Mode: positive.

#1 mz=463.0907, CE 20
strong (>30%): 287.0585 [C15H12ClN2O2+ (C6H8O6 lost)] 463.0909 [precursor]
ID: Tentatively Oxazepam glucuronide, O=C1Nc2ccc(Cl)cc2C(c2ccccc2)=NC1OC1OC(C(=O)O)C(O)C(O)C1O or a related isomer (C21H19ClN2O8, [M+H]+). (p = 0.58).
Structure candidates for C21H19ClN2O8 [M+H]+, most likely first: Oxazepam glucuronide, O=C1Nc2ccc(Cl)cc2C(c2ccccc2)=NC1OC1OC(C(=O)O)C(O)C(O)C1O 0.58; something else 0.42

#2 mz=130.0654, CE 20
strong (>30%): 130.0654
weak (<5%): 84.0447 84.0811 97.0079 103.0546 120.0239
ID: Best ion formula, uncertain: C9H8N+.

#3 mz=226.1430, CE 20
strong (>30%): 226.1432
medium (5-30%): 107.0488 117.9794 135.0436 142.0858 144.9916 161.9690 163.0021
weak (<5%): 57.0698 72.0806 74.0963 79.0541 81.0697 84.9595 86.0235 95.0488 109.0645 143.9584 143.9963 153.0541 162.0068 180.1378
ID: Low-mass fragments fit 109.0645 C7H9O+, 86.0235 C3H4NO2+, 81.0697 C6H9+, 79.0541 C6H7+, 74.0963 C4H12N+, 57.0698 C4H9+.

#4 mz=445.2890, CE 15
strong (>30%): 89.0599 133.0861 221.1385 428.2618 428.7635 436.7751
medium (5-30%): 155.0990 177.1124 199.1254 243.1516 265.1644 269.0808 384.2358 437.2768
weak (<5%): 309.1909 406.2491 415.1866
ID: Losses from the precursor: NH3 to 428.2618. Low-mass fragments fit 133.0861 C6H13O3+, 89.0599 C4H9O2+. Often a marker: 133.0861 (polyethylene glycol unit), 89.0599 (polyethylene glycol unit); isomers are possible.

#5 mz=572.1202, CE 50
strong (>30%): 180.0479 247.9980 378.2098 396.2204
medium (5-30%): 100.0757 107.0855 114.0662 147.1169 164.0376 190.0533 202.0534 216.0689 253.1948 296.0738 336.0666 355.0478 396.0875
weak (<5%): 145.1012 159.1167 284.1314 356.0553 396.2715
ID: Low-mass fragments fit 147.1169 C11H15+, 114.0662 C4H8N3O+, 107.0855 C8H11+, 100.0757 C5H10NO+.

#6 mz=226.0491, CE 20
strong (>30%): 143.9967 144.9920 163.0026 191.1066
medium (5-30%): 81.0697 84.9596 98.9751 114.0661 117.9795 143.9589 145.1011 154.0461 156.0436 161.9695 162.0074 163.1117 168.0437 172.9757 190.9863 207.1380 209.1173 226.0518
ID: Probably not a sample metabolite as such: calcium adduct ion, CaC7H15O4Na+. (p = 0.57).

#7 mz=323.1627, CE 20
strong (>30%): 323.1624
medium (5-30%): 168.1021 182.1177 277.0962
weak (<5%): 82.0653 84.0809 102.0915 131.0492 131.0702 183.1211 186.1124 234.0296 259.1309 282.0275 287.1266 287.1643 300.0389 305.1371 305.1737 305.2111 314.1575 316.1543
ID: Low-mass fragments fit 102.0915 C5H12NO+, 84.0809 C5H10N+, 82.0653 C5H8N+.

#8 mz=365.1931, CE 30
strong (>30%): 84.0810 [C5H10N+] 123.0807 [C8H11O+] 171.0841 [C9H15OS+ (C7H18N2O2S lost)] 219.0875 [C10H19OS2+ (C6H14N2O2 lost)] 254.1577 [C14H24NOS+ (C2H9NO2S lost)]
medium (5-30%): 95.0858 [C7H11+] 129.1025 [C6H13N2O+] 130.0865 [C6H12NO2+] 147.1129 [C6H15N2O2+] 206.1542 [C13H20NO+ (C3H13NO2S2 lost)] 269.1892 317.1898 [C15H29N2O3S+ (CH4S lost)] 365.1933 [precursor]
weak (<5%): 121.0651 [C8H9O+]
ID: Likely formula C16H32N2O3S2 ([M+H]+, ion C16H33N2O3S2+). (p = 0.78).
Structure candidates for C16H32N2O3S2 [M+H]+, most likely first: CSCCC(CCCCC(=O)NCCCCC(N)C(=O)O)SC (in silico) 0.18; something else 0.82

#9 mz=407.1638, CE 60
strong (>30%): 69.0701 [C5H9+] 131.0493 [C9H7O+] 159.0442 [C10H7O2+] 218.0033 [C11H6O3S+•] 233.0268 [C12H9O3S+ (C8H18N2O2 lost)]
medium (5-30%): 84.0810 [C5H10N+] 86.0966 [C5H12N+] 88.0395 [C3H6NO2+] 112.0759 [C6H10NO+] 115.0544 [C9H7+] 144.0571 [C10H8O+•] 163.0213 [C9H7OS+] 171.0442 172.0520 [C11H8O2+•] 175.0213 [C10H7OS+] 177.0370 [C10H9OS+] 187.0391 191.0162 [C10H7O2S+] 193.0319 [C10H9O2S+] 199.0391 200.0469 205.0319 [C11H9O2S+]
ID: Likely formula C20H26N2O5S ([M+H]+, ion C20H27N2O5S+). A better scan would help confirm this. (p = 0.90).

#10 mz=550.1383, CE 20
strong (>30%): 180.0480 [C9H10NOS+]
medium (5-30%): 178.0323 [C9H8NOS+] 196.0429 [C9H10NO2S+] 314.0848 [C17H16NO3S+] 332.0954 [C17H18NO4S+] 374.1060 [C19H20NO5S+ (C6H8O6 lost)]
ID: Best ion formula, uncertain: C25H28NO11S+. (p = 0.59).

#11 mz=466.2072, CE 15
strong (>30%): 290.1750 [C17H24NO3+ (C6H8O6 lost)]
medium (5-30%): 341.1495
ID: Best ion formula, uncertain: C23H32NO9+. (p = 0.66).

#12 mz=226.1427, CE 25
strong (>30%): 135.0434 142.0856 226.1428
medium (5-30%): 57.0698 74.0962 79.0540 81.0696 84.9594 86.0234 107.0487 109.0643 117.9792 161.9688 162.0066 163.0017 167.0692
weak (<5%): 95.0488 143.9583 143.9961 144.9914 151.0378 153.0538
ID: Low-mass fragments fit 86.0234 C3H4NO2+, 81.0696 C6H9+, 79.0540 C6H7+, 74.0962 C4H12N+, 57.0698 C4H9+.

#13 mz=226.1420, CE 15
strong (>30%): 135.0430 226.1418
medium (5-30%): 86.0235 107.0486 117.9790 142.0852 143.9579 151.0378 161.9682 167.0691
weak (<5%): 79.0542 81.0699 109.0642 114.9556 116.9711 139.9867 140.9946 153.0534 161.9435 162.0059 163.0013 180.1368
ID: Losses from the precursor: C3H9N to 167.0691. Low-mass fragments fit 86.0235 C3H4NO2+, 81.0699 C6H9+, 79.0542 C6H7+.

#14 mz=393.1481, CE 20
strong (>30%): 262.0533 [C13H12NO3S+ (C6H13NO2 lost)] 308.0588 [C14H14NO5S+ (C5H11N lost)] 393.1482 [precursor]
medium (5-30%): 86.0964 [C5H12N+] 88.0392 [C3H6NO2+] 141.0005 [C6H5O2S+] 179.0161 [C9H7O2S+] 187.0390 189.0546 [C11H9O3+] 213.0217 [C9H9O4S+ (C10H16N2O lost)] 263.0373 [C13H11O4S+ (C6H14N2O lost)] 280.0640 [C13H14NO4S+ (C6H11NO lost)] 290.0483 [C14H12NO4S+ (C5H13NO lost)] 304.1003 [C16H18NO3S+ (C3H7NO2 lost)]
weak (<5%): 195.0111 [C9H7O3S+ (C10H18N2O2 lost)] 217.0848 219.0111 [C11H7O3S+ (C8H18N2O2 lost)] 221.0267 [C11H9O3S+ (C8H16N2O2 lost)] 309.0621
ID: Likely formula C19H24N2O5S ([M+H]+, ion C19H25N2O5S+). (p = 0.80).

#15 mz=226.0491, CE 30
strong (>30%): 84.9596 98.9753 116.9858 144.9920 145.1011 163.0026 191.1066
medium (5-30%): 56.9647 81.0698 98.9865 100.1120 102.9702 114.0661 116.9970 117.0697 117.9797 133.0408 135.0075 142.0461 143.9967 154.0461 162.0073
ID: Probably not a sample metabolite as such: calcium adduct ion, CaC7H15O4Na+. (p = 0.57).

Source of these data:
Species named by the depositors: Homo sapiens
Dataset: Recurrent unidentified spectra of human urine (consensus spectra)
